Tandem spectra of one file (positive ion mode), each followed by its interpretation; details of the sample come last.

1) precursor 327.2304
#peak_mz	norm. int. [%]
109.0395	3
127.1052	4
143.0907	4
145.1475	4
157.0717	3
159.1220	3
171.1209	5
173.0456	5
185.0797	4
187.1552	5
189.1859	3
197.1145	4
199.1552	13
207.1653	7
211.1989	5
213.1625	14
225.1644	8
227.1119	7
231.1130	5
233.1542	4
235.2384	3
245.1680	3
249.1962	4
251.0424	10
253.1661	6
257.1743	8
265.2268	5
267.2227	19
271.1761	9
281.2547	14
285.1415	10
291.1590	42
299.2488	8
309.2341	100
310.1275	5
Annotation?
Ion formula probably C22H31O2+. Some main peaks are unassigned, so the spectrum may be mixed. Eluted at 20.3 min.

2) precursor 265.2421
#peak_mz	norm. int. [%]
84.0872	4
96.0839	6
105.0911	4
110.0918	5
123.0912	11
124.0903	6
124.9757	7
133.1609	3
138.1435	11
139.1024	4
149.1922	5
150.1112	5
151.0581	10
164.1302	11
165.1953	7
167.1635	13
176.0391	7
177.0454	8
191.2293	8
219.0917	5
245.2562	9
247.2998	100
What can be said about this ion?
Ion formula probably C18H31O+. What was isolated is the M+2 isotope of that ion. Eluted at 20.8 min.

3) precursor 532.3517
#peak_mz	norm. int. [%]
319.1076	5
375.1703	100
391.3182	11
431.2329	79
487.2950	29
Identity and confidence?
Precursor loses C2H7N to 487.2950. Formula candidates: C31H51NO4P+ (94% of fragment height); C33H46N3O3+ (91% of fragment height). If right, neutral C31H50NO4P, [M+H]+. Assuming C31H51NO4P+: peaks explained: 487.2950 C29H44O4P+, 431.2329 C25H36O4P+, 375.1703 C21H28O4P+, 319.1076 C17H20O4P+. Eluted at 21.8 min.

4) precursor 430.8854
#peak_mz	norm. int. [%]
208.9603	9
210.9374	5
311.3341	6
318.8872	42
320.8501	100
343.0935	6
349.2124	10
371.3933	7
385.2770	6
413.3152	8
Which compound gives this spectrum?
Likely inorganic or metal-containing ion. A better scan would help confirm this. Eluted at 21.9 min.

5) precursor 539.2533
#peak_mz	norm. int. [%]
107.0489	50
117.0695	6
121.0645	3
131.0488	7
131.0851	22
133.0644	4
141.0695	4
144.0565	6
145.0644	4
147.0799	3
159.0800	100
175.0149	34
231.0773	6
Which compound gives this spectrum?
Low-mass fragments fit 131.0851 C10H11+, 117.0695 C9H9+, 107.0489 C7H7O+. Formula candidates: C31H40O6P+ (98% of fragment height). Eluted at 24.1 min.

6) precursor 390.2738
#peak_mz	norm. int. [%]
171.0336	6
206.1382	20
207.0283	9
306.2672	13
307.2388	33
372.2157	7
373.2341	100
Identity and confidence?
Formula candidates: C22H36N3O3+ (52% of fragment height). Eluted at 30.6 min.

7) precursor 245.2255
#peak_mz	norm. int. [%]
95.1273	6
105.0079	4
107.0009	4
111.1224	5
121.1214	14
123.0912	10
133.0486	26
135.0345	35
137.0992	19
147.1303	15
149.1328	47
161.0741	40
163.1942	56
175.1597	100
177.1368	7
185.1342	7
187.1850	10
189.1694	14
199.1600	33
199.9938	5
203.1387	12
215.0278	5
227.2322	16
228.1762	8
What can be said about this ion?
Ion formula probably C18H29+. Possibly formed in the source. Some main peaks are unassigned, so the spectrum may be mixed. Eluted at 30.8 min.

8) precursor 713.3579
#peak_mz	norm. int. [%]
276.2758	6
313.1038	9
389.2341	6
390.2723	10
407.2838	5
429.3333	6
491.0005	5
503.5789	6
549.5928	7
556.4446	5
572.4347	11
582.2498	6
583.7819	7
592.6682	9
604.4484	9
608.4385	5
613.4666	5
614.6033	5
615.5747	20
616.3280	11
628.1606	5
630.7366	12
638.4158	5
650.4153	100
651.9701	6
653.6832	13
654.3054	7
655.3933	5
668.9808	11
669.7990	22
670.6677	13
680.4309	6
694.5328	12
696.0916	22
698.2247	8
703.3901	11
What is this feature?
Formula candidates: C44H58O2PS2+ (31% of fragment height). Eluted at 41.6 min.

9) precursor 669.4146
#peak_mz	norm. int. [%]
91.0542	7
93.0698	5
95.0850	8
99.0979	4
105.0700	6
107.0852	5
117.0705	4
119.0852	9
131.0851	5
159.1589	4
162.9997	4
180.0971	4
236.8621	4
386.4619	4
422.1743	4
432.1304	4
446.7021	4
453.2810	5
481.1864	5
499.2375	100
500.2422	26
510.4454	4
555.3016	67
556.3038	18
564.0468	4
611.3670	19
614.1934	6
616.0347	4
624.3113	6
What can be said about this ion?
Low-mass fragments fit 119.0852 C9H11+, 105.0700 C8H9+, 95.0850 C7H11+, 93.0698 C7H9+, 91.0542 C7H7+. Eluted at 48.7 min.

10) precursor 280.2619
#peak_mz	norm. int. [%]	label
95.0854	24	C7H11+
97.1010	10	C7H13+
100.0755	7	C5H10NO+
107.0853	6	C8H11+
109.1010	23	C8H13+
111.1166	5	C8H15+
114.0911	11	C6H12NO+
119.0853	6	C9H11+
121.1009	12	C9H13+
123.1166	15	C9H15+
125.0958	4	C8H13O+
128.1067	12	C7H14NO+
133.1009	10	C10H13+
135.1165	11	C10H15+
137.1321	9	C10H17+
139.1114	4	C9H15O+
142.1222	8	C8H16NO+
147.1164	10	C11H15+
149.1321	14	C11H17+
151.1114	4	C10H15O+
151.1477	11	C11H19+
156.1379	7	C9H18NO+
161.1320	12
163.1477	12	C12H19+
165.1634	13	C12H21+
167.1428	5	C11H19O+
170.1536	6	C10H20NO+
175.1477	9
179.1790	9	C13H23+
184.1690	7	C11H22NO+ (loss of C7H12)
189.1632	7
198.1846	5	C12H24NO+ (loss of C6H10)
221.2256	6	C16H29+ (loss of C2H5NO)
245.2257	78	C18H29+ (loss of H2O + NH3)
263.2364	97	C18H31O+ (loss of NH3)
280.2627	100	C18H34NO+ (precursor)
Best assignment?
Likely the lipid FA 18:2 amide (C18H33NO, [M+H]+). Eluted at 49.5 min.

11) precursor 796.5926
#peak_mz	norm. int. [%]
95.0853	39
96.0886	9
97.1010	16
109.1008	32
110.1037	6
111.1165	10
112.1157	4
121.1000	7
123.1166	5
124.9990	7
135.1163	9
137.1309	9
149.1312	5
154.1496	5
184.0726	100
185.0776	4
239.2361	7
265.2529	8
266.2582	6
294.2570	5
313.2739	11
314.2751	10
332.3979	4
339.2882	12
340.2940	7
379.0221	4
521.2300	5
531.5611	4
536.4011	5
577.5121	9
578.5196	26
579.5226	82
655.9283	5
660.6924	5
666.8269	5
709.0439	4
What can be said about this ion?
Low-mass fragments fit 135.1163 C10H15+, 111.1165 C8H15+, 109.1008 C8H13+, 97.1010 C7H13+, 95.0853 C7H11+. Eluted at 49.6 min.

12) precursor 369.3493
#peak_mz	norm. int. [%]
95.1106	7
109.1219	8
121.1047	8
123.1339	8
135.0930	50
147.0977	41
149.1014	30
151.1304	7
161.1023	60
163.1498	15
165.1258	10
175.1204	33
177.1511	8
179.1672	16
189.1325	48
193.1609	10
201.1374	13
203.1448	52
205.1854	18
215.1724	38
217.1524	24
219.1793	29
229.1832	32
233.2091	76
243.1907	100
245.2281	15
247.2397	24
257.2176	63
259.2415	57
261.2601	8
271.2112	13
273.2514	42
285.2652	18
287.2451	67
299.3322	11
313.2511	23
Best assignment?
Composition C27H45+; not identified further. A better scan would help confirm this. Some main peaks are unassigned, so the spectrum may be mixed. Eluted at 51.0 min.

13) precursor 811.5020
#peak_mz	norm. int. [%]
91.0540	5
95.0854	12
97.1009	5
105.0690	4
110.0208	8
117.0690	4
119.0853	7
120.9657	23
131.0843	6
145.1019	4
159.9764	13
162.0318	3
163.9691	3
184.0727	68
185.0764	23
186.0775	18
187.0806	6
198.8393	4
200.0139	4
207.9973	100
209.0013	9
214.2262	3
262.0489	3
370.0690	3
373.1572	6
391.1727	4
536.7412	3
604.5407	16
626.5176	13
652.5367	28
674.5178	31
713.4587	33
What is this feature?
Low-mass fragments fit 119.0853 C9H11+, 97.1009 C7H13+, 95.0854 C7H11+, 91.0540 C7H7+. Eluted at 51.2 min.

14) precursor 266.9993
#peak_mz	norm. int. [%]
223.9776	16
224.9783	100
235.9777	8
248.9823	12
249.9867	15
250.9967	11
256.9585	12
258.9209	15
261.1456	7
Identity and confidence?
Likely inorganic or metal-containing ion. Eluted at 55.3 min.

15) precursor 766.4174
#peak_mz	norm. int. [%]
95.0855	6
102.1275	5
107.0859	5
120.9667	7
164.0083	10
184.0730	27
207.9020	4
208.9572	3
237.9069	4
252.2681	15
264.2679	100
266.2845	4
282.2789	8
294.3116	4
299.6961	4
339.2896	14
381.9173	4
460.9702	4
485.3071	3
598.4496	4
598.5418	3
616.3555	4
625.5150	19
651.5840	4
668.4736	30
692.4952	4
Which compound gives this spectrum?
Low-mass fragments fit 102.1275 C6H16N+, 95.0855 C7H11+. Eluted at 62.1 min.

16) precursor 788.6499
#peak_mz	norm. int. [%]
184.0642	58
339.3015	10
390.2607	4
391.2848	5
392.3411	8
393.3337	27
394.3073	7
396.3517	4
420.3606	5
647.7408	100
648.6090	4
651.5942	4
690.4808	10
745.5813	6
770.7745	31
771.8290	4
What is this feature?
Ion formula probably C45H91NO7P+. Eluted at 64.7 min.

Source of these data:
Source: Mus musculus
MS platform: LTQ Orbitrap Velos
Method: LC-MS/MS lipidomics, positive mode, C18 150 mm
Material: brain cortex
Extract: MPLEx chloroform/methanol, lipid phase
Strain: C57BL/6J
Treatment: wild-type West Nile virus
Time: 4 days
Study: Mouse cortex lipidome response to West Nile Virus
Tags: omics, lipidomics, WNV
